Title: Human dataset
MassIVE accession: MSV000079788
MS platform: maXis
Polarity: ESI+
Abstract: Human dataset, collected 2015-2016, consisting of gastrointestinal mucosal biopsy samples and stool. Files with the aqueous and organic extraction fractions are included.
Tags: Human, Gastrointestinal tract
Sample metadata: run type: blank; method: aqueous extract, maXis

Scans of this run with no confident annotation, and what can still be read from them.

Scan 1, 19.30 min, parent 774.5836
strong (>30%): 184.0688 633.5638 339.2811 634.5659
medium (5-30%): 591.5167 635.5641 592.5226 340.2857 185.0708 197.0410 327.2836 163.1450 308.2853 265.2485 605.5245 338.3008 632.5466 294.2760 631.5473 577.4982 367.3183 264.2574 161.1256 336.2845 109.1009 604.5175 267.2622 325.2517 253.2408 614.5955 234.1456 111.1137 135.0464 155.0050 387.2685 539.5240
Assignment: Precursor loses C2H8NO4P to 633.5638. Small ions: 109.1009 C8H13+.

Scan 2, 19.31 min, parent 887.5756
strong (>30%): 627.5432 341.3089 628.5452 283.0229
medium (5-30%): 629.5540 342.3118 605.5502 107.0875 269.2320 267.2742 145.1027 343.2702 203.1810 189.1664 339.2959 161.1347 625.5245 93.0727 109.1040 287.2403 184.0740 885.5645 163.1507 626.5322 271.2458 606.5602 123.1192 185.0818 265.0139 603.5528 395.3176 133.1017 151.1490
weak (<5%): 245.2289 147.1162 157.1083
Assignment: Small ions: 151.1490 C11H19+, 133.1017 C10H13+.

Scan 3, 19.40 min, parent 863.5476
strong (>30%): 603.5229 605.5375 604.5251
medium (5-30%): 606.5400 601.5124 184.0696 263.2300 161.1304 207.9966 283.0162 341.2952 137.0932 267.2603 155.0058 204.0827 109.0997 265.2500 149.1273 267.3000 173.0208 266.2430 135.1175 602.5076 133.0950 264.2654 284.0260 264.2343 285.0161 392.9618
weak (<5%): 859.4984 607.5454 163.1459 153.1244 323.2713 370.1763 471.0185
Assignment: Small ions: 149.1273 C6H17N2O2+, 135.1175 C10H15+.

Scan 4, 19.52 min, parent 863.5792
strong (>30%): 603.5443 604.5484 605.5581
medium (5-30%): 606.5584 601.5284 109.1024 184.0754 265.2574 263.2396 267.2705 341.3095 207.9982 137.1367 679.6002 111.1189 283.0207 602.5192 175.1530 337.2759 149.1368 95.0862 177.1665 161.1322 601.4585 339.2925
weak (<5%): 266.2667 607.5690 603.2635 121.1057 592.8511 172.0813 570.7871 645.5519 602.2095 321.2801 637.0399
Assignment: Small ions: 161.1322 C12H17+, 95.0862 C7H11+.

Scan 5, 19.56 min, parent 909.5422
strong (>30%): 283.0194
medium (5-30%): 909.5430 [precursor] 649.5097 651.5422 264.2652 284.0284 267.2711 628.5457 282.9305 359.1669 629.5481 650.5195 653.5316 165.0948 604.5217 605.5352 630.5473 238.2601 614.7610 603.5252 606.5603 95.0840 907.5195 439.3848 491.4232 625.2390 [C28H43NaO12P+] 149.1413 442.2435 452.3074 822.4469 203.0451 313.2706 [C19H37O3+] 476.1607 616.6600 443.2515 657.1223
Assignment: Likely the lipid PI 38:4 (C47H83O13P, [M+Na]+).

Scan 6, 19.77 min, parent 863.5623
strong (>30%): 603.5302 [C39H71O4+] 605.5432 606.5476
medium (5-30%): 604.5395 603.6189 601.5179 [C39H69O4+] 267.2744 265.2506 [C18H33O+] 167.1495 606.6154 283.0226 109.0975 153.1270 [C10H17O+] 336.0121 548.6852 145.1054 649.5068 556.7136 450.0319 179.1774 [C13H23+] 601.5801 163.1511 285.9680 317.0950 481.3714 [C25H53O8+] 563.3273 627.5178 [C37H71O7+] 123.1199 150.1311 535.5369 861.5331 109.0281 [C6H5O2+] 184.0723 340.1457 353.2920 647.5832
Assignment: Likely formula C45H83O13P ([M+H]+, ion C45H84O13P+). Class: Glycerophospholipids.

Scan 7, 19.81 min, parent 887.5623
strong (>30%): 627.5361 [C41H71O4+] 341.3044 [C21H41O3+] 283.0163 [C15H8O4P+] 629.5465 [C41H73O4+] 628.5344
medium (5-30%): 630.5507 605.5397 203.1791 [C15H23+] 284.0217 265.2512 [C18H33O+] 129.0698 [C10H9+] 163.1420 184.0742 665.4851 97.1046 155.0078 244.2093 608.1748 96.0907 414.8703 885.5392 241.1901 574.5543 681.7928 596.6707 647.8663 119.0884 167.0750 606.5547 147.0779 227.1748 312.9756 [C11H6O9P+] 483.7948 393.0273 626.8655 229.1926 [C17H25+]
Assignment: Likely the lipid PI 38:4 (C47H83O13P, [M+H]+).
